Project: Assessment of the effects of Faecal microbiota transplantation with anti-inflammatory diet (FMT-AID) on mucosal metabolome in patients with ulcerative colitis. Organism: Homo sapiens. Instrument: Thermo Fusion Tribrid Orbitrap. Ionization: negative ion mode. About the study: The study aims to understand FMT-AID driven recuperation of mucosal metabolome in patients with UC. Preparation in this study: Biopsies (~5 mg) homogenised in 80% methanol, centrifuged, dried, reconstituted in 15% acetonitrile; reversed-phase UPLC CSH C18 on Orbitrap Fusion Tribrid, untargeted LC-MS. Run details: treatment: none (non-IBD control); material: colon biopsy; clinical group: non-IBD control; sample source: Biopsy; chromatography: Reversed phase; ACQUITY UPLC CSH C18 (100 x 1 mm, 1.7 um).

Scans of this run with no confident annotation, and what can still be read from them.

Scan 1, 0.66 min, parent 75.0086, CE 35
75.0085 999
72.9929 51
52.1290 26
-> Composition C2H3O3-; not identified further. This scan alone may not settle the call.

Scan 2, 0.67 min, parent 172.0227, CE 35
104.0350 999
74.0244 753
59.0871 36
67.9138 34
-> [M-H+HCOONa]- of C3H7NO3, probably SERINE, NC(CO)C(=O)O. Another ion of the same compound would help confirm this.
Peak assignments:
74.0244 C2H4NO2- glycinate
104.0350 C3H6NO3- (loss of CHNaO2)

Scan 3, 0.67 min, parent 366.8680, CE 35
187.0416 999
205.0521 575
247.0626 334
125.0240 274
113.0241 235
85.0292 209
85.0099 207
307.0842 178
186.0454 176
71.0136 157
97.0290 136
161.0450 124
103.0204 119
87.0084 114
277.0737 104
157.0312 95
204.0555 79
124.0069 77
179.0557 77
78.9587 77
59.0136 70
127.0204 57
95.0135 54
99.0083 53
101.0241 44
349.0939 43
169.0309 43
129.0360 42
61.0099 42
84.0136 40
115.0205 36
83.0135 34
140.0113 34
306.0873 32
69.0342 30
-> Unknown. The spectrum may be mixed.

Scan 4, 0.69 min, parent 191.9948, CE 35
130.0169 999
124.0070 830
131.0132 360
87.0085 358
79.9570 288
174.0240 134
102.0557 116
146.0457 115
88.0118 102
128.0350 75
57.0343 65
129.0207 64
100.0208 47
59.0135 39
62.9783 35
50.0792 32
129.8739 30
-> Composition C3H7NNaO5S-; not identified further. Another ion of the same compound would help confirm this. Much of the strong signal is not assigned to this ion.

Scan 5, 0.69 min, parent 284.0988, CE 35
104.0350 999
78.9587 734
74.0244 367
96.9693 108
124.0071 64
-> Ion formula probably C9H18NO9-.
Possible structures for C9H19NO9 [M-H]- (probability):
NC(CO)C(=O)OC(O)C(O)C(O)C(O)C(O)CO (in silico) 15%
other 85%
Peak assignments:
74.0244 C2H4NO2-
104.0350 C3H6NO3-

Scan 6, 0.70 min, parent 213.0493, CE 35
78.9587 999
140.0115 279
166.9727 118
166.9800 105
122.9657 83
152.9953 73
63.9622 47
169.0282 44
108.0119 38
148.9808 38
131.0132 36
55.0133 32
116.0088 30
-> Composition C6H10N2NaO5-; not identified further. Another ion of the same compound would help confirm this. Much of the strong signal is not assigned to this ion.

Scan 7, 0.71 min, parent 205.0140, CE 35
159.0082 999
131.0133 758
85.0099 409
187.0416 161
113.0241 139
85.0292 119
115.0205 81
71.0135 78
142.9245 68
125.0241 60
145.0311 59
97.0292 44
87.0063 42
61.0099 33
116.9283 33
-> Likely inorganic or metal-containing ion. This scan alone may not settle the call.

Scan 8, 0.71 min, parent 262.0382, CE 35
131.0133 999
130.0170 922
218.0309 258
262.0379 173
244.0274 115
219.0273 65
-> Likely metal adduct ion.

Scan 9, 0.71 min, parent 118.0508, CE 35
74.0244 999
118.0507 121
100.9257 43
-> [M-H]- of C4H9NO3, probably threonine, CC(O)C(N)C(=O)O.
Possible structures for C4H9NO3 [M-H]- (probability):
threonine, CC(O)C(N)C(=O)O 89%
other 11%
Peak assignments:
74.0244 C2H4NO2- glycinate
118.0507 C4H8NO3- (precursor)

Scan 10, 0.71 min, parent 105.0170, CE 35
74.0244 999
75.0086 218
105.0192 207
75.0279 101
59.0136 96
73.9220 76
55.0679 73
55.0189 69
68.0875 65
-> Ion formula probably C3H5O4-. Much of the strong signal is not assigned to this ion.

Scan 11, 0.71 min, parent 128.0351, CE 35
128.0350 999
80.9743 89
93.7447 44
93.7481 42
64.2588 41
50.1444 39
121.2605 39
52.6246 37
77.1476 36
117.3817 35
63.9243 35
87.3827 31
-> Ion formula probably C5H6NO3-. Another ion of the same compound would help confirm this.

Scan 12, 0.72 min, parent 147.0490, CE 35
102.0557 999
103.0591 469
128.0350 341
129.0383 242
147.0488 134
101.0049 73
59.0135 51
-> Tentatively glutamic acid, NC(CCC(=O)O)C(=O)O (C5H9NO4, [M-H]-). What was isolated is the M+1 isotope of that ion.

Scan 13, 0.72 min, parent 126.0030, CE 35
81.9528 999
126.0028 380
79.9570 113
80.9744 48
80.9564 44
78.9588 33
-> Likely inorganic or metal-containing ion.

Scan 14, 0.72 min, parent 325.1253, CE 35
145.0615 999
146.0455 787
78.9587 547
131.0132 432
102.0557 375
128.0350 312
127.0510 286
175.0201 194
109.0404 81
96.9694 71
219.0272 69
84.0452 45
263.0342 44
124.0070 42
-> Mass differences fit C6H12O6 to 145.0615.

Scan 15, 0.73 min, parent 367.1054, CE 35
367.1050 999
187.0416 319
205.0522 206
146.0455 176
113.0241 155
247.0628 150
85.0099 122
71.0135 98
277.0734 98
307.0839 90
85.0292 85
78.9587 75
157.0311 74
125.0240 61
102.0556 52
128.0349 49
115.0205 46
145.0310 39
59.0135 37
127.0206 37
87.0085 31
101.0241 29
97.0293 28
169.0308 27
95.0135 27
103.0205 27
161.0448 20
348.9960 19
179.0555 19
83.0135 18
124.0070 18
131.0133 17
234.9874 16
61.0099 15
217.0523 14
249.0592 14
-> Mass differences fit C2H4O2 to 307.0839, C6H10O5 to 205.0522, C6H12O6 to 187.0416.

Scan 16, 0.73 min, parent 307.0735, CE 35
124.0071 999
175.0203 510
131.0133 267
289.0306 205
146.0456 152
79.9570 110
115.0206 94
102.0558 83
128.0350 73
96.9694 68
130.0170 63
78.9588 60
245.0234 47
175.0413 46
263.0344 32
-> Unassigned. The spectrum may be mixed.
